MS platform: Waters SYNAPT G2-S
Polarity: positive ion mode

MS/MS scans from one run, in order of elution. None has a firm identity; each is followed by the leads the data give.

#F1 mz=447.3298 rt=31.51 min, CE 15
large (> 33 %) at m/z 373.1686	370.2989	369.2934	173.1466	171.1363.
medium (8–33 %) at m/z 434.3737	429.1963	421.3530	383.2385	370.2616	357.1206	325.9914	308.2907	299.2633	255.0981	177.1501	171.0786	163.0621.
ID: Ion formula probably C24H47O7+. This ion alone may not settle the call. Much of the strong signal is not assigned to this ion.

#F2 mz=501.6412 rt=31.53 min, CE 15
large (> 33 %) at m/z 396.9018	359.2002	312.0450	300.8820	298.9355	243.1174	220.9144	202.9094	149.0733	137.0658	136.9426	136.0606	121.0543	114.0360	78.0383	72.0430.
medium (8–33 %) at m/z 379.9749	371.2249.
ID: Fragments with one fitting formula: 72.0430 C3H6NO+.

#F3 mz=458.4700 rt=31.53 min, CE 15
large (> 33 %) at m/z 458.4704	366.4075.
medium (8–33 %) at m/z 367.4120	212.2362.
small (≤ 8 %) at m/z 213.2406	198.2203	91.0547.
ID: Likely benzyl-didodecyl-methylazanium, CCCCCCCCCCCC[N+](C)(CCCCCCCCCCCC)Cc1ccccc1 or a close isomer (C32H60N, [M]+). Likely class: Benzene and substituted derivatives.
Candidates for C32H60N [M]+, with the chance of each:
- benzyl-didodecyl-methylazanium, CCCCCCCCCCCC[N+](C)(CCCCCCCCCCCC)Cc1ccccc1 0.76
- none of these 0.24
Fragment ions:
- m/z 458.4704 C32H60N+ precursor
- m/z 366.4075 C25H52N+
- m/z 212.2362 C14H30N+
- m/z 198.2203 C13H28N+
- m/z 91.0547 C7H7+

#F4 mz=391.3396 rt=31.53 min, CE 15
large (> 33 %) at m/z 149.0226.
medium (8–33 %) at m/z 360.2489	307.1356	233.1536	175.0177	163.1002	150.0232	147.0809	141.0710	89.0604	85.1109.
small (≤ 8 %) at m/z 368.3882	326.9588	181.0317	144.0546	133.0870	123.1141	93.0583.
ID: Ion formula probably C22H47O5+. The call may need more than this one scan.

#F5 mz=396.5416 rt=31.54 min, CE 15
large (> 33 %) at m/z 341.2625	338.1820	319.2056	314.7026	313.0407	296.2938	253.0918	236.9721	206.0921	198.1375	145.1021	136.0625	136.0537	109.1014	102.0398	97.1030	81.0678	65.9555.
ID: Fragments with one fitting formula: 109.1014 C8H13+.

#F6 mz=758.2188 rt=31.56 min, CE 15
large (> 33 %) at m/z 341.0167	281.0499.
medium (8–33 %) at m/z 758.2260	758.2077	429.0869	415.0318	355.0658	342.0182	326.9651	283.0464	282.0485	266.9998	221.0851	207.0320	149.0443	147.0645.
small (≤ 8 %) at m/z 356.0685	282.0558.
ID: Likely siloxane background ion. A better scan would help confirm this.

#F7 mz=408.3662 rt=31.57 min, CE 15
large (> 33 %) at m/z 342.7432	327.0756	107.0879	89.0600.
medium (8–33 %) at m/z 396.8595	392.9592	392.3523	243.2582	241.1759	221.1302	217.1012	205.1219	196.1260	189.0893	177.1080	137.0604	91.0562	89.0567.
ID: Ion formula probably C22H50NO5+. The call may need more than this one scan. Much of the strong signal is not assigned to this ion.

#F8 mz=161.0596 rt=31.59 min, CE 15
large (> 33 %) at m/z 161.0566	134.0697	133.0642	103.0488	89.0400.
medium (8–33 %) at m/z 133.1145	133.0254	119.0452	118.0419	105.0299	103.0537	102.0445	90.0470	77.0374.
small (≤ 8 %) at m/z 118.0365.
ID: Ion formula probably C10H9O2+.
Fragment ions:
- m/z 133.0642 C9H9O+
- m/z 103.0537 C8H7+
- m/z 89.0400 C7H5+
- m/z 77.0374 C6H5+

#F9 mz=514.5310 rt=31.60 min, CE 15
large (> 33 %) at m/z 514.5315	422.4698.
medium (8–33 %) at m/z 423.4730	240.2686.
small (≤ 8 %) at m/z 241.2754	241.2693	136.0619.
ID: Tentatively benzyl-methyl-di(tetradecyl)azanium, CCCCCCCCCCCCCC[N+](C)(CCCCCCCCCCCCCC)Cc1ccccc1 or a related isomer (C36H68N, [M]+). Likely class: Benzene and substituted derivatives. A better scan would help confirm this.
Candidates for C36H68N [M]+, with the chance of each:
- benzyl-methyl-di(tetradecyl)azanium, CCCCCCCCCCCCCC[N+](C)(CCCCCCCCCCCCCC)Cc1ccccc1 0.33
- CCCCCCCCCCCCCCC[N+](C)(CCCCCCCCCCCCC)Cc1ccccc1 (in silico) 0.05
- none of these 0.62
Fragment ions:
- m/z 514.5315 C36H68N+ precursor
- m/z 422.4698 C29H60N+
- m/z 240.2686 C16H34N+

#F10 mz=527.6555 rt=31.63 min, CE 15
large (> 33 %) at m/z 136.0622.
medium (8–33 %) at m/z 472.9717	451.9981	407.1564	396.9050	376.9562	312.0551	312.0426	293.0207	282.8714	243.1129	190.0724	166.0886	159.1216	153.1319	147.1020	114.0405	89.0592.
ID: Likely multiply charged ion. This ion alone may not settle the call. The spectrum may be mixed.

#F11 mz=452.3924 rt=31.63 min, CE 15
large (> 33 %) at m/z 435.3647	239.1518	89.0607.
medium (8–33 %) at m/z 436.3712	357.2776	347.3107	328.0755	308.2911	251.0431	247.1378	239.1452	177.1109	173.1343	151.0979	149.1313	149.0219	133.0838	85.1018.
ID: Ion formula probably C24H54NO6+.
Fragment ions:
- m/z 435.3647 C24H51O6+
- m/z 347.3107 C20H43O4+
- m/z 239.1452 C10H23O6+
- m/z 149.1313 C11H17+
- m/z 85.1018 C6H13+

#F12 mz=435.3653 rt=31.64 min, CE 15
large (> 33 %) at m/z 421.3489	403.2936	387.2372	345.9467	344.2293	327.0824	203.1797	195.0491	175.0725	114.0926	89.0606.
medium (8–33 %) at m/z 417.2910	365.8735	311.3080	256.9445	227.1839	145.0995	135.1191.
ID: Fragments with one fitting formula: 114.0926 C6H12NO+, 89.0606 C4H9O2+.

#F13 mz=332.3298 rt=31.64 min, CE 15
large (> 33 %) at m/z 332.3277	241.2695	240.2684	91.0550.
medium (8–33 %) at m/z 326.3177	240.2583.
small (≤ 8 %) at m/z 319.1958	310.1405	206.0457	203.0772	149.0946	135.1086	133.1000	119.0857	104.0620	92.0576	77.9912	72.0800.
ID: Tentatively Benzyl-dimethyl-tetradecylammonium, CCCCCCCCCCCCCC[N+](C)(C)Cc1ccccc1 or a related isomer (C23H42N, [M]+). Likely class: Benzene and substituted derivatives. A better scan would help confirm this.
Candidates, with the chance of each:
- Benzyl-dimethyl-tetradecylammonium, CCCCCCCCCCCCCC[N+](C)(C)Cc1ccccc1 as [M]+ 0.53
- Piptamine(antibiotic), CCCCCCCCCCCCCCCN(C)Cc1ccccc1 as [M+H]+ 0.07
- N-benzylhexadecan-1-amine, CCCCCCCCCCCCCCCCNCc1ccccc1 as [M+H]+ 0.06
- none of these 0.34
Fragment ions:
- m/z 332.3277 C23H42N+ precursor
- m/z 240.2684 C16H34N+
- m/z 133.1000 C10H13+
- m/z 119.0857 C9H11+
- m/z 91.0550 C7H7+
- m/z 72.0800 C4H10N+

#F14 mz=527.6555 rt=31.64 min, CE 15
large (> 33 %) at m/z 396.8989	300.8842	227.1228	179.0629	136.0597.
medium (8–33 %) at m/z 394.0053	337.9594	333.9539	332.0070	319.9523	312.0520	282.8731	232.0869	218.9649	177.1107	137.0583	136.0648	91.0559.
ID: Likely multiply charged ion. This ion alone may not settle the call. The spectrum may be mixed.

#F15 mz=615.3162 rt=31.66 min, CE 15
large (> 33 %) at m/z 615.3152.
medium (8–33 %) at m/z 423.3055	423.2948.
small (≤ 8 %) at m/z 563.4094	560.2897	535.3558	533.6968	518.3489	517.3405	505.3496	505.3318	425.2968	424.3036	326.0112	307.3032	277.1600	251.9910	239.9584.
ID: Neutral losses: H3PO4 to 517.3405.

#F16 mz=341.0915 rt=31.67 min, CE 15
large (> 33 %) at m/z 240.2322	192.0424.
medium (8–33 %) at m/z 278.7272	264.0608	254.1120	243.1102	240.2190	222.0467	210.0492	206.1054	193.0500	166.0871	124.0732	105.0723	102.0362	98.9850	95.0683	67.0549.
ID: Fragments with one fitting formula: 67.0549 C5H7+.

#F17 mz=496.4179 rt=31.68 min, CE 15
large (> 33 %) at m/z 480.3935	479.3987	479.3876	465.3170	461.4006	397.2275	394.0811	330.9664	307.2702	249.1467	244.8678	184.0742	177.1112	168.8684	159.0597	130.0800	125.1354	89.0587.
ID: Neutral losses: NH3 to 479.3876. Fragments with one fitting formula: 89.0587 C4H9O2+.

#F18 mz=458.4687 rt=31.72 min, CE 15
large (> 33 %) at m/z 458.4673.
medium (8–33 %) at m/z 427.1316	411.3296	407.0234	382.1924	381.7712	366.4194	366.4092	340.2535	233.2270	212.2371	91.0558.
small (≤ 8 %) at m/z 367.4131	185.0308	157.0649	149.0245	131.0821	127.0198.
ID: Ion formula probably C32H60N+. A better scan would help confirm this.

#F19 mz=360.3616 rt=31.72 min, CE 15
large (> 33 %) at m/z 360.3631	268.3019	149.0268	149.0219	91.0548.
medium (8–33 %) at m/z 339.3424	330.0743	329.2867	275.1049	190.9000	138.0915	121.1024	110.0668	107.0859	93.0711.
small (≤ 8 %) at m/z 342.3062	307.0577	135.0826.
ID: Tentatively Cetalkonium, CCCCCCCCCCCCCCCC[N+](C)(C)Cc1ccccc1 or a related isomer (C25H46N, [M]+).
Candidates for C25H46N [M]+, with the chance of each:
- Cetalkonium, CCCCCCCCCCCCCCCC[N+](C)(C)Cc1ccccc1 0.54
- none of these 0.46
Fragment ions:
- m/z 360.3631 C25H46N+ precursor
- m/z 268.3019 C18H38N+
- m/z 121.1024 C9H13+
- m/z 107.0859 C8H11+
- m/z 93.0711 C7H9+
- m/z 91.0548 C7H7+

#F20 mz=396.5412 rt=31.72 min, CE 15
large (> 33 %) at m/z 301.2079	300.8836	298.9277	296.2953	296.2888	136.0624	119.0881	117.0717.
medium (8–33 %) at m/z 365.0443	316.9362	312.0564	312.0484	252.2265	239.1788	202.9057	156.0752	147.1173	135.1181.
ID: Fragments with one fitting formula: 135.1181 C10H15+.

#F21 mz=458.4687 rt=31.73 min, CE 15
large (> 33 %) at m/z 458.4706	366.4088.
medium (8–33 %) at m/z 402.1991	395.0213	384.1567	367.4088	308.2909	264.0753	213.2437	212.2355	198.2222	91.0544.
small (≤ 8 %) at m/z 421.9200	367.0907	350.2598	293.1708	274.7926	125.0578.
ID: Likely formula C32H60N ([M]+, ion C32H60N+).
Candidates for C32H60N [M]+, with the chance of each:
- benzyl-didodecyl-methylazanium, CCCCCCCCCCCC[N+](C)(CCCCCCCCCCCC)Cc1ccccc1 0.38
- benzyl-dimethyl-tricosylazanium, CCCCCCCCCCCCCCCCCCCCCCC[N+](C)(C)Cc1ccccc1 0.14
- none of these 0.48
Fragment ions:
- m/z 458.4706 C32H60N+ precursor
- m/z 366.4088 C25H52N+
- m/z 212.2355 C14H30N+
- m/z 198.2222 C13H28N+
- m/z 91.0544 C7H7+

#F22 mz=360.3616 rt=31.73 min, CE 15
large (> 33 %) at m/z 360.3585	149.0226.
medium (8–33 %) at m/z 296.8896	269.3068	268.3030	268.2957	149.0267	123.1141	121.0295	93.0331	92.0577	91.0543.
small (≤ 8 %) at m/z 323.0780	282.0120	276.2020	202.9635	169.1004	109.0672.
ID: Ion formula probably C25H46N+. The call may need more than this one scan.

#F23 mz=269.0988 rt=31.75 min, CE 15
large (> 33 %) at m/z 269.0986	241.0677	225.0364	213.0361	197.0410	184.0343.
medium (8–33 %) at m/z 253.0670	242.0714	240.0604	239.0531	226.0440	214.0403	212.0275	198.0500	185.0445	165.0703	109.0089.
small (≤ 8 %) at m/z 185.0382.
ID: Ion formula probably C17H17OS+. The call may need more than this one scan.
Candidates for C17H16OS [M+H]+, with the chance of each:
- 2,4-Diethyl-thioxanthen-9-one, CCc1cc(CC)c2sc3ccccc3c(=O)c2c1 0.48
- none of these 0.52
Fragment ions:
- m/z 269.0986 C17H17OS+ precursor
- m/z 253.0670 C16H13OS+
- m/z 241.0677 C15H13OS+
- m/z 239.0531 C15H11OS+
- m/z 225.0364 C14H9OS+
- m/z 213.0361 C13H9OS+
- m/z 197.0410 C13H9S+
- m/z 165.0703 C13H9+
- m/z 109.0089 C6H5S+

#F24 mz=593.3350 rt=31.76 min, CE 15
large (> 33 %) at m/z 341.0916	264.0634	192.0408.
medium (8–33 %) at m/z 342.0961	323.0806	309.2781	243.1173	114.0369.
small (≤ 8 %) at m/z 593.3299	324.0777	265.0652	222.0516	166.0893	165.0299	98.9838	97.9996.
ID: Formula candidates: C29H55O8P2+ 0.38.

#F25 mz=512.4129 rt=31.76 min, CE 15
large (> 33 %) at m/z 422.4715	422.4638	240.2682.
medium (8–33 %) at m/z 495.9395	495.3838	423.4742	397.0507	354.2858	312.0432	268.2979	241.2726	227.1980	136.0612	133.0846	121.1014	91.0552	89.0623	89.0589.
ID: Neutral losses: NH3 to 495.3838. Fragments with one fitting formula: 121.1014 C9H13+, 89.0589 C4H9O2+.
